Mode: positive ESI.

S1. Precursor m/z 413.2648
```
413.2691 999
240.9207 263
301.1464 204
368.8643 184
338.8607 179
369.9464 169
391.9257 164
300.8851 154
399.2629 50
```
Best ion formula, uncertain: C24H38NaO4+. This scan alone may not settle the call. It comes off at 8.4 min.

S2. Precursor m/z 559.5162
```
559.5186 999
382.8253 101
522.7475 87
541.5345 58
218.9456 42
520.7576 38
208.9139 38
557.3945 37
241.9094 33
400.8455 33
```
Best ion formula, uncertain: C34H68N2NaO2+. Another ion of the same compound would help confirm this. It comes off at 8.8 min.

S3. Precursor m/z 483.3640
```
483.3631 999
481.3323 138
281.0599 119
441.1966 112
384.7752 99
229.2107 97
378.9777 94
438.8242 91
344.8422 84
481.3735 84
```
Composition C26H52NaO6+; not identified further. Another ion of the same compound would help confirm this. It comes off at 8.2 min.

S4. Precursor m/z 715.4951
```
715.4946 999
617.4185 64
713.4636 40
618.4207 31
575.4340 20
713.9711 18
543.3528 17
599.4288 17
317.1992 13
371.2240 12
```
No formula scored well. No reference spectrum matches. It comes off at 8.3 min.

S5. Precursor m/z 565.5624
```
310.3088 999 [C20H40NO+]
282.2787 917 [C18H36NO+]
565.5663 841 [precursor]
283.2825 309
281.2936 294 [C18H37N2+]
299.3051 277 [C18H39N2O+]
282.3108 235
327.3443 216
309.3276 198 [C20H41N2+]
184.8916 154
```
[M+H]+ of C36H72N2O2; probably N-[2-(hexadecanoylamino)ethyl]octadecanamide, CCCCCCCCCCCCCCCCCC(=O)NCCNC(=O)CCCCCCCCCCCCCCC or a near isomer. This scan alone may not settle the call. Estimated probability 0.73. It comes off at 8.7 min.
Possible structures for C36H72N2O2 [M+H]+ (probability): N-[2-(hexadecanoylamino)ethyl]octadecanamide, CCCCCCCCCCCCCCCCCC(=O)NCCNC(=O)CCCCCCCCCCCCCCC 0.73 | none of these 0.27

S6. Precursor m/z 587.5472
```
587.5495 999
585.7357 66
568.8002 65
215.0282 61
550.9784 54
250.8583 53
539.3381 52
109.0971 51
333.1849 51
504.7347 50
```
Composition C36H72N2NaO2+; not identified further. Another ion of the same compound would help confirm this. It comes off at 8.6 min.

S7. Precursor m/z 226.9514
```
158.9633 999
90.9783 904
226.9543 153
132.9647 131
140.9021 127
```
Likely salt cluster ion: C3HO4F3Na3+. This scan alone may not settle the call. Estimated probability 0.95. It comes off at 8.9 min.

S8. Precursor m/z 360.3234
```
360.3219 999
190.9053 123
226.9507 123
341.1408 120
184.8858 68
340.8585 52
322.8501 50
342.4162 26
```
Best ion formula, uncertain: C22H43NNaO+. Another ion of the same compound would help confirm this. It comes off at 8.4 min.

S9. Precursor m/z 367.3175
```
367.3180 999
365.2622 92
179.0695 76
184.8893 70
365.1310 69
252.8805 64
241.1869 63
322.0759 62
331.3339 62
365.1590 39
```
Best ion formula, uncertain: C21H44NaO3+. Another ion of the same compound would help confirm this. It comes off at 8.2 min.

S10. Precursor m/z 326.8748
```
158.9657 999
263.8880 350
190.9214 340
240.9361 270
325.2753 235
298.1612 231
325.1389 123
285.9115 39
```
Likely salt cluster ion: C2H4O4Cl2F3Na3K+. This scan alone may not settle the call. Estimated probability 0.93. It comes off at 8.9 min.

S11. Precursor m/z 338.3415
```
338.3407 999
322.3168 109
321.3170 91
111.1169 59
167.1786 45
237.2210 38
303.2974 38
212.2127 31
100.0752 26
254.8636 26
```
Best ion formula, uncertain: C22H44NO+. It comes off at 8.4 min.

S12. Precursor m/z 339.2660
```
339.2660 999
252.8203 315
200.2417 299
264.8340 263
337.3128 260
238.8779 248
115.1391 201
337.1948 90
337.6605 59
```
Best ion formula, uncertain: C22H36NaO+. Another ion of the same compound would help confirm this. It comes off at 8.3 min.

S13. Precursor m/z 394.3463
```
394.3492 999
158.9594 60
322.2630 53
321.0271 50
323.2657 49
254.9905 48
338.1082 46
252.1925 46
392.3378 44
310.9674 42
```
Best ion formula, uncertain: C28H44N+. This scan alone may not settle the call. It comes off at 9.0 min.

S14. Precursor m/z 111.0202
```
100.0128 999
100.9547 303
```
Best ion formula, uncertain: C2H8O3P+. This scan alone may not settle the call. Much of the strong signal is not assigned to this ion. It comes off at 8.4 min.

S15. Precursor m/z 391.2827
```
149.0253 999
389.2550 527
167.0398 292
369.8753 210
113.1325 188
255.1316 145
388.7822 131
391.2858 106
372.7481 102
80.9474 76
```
[M+H]+ of C24H38O4; a weak lead is Diisooctyl phthalate, CC(C)CCCCCOC(=O)c1ccccc1C(=O)OCCCCCC(C)C or something close to it. Much of the strong signal is not assigned to this ion. It comes off at 8.4 min.

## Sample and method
Source: Homo sapiens
MS platform: maXis
Method: C18 reverse phase, ESI positive, maXis
Clinical group: healthy
Extract: ethanol-water 1:1
Material: facial skin swab
Dataset: Shiseido skin samples
Accession: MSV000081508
